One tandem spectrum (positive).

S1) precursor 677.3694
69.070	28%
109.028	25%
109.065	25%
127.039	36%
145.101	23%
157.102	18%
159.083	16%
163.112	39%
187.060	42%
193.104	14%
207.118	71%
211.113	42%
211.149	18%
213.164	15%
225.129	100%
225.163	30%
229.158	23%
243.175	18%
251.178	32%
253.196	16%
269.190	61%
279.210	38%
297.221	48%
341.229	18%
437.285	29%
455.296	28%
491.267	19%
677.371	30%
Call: By mass alone: 163.112 C11H15O+, 157.102 C12H13+, 145.101 C11H13+, 109.065 C7H9O+, 109.028 C6H5O2+, 69.070 C5H9+. It comes off at 293 s.

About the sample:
Sample origin: Ruscus aculeatus
Acquired on: Orbitrap Fusion
Setting: botanical garden, adult live plants
Material: stem
Dataset: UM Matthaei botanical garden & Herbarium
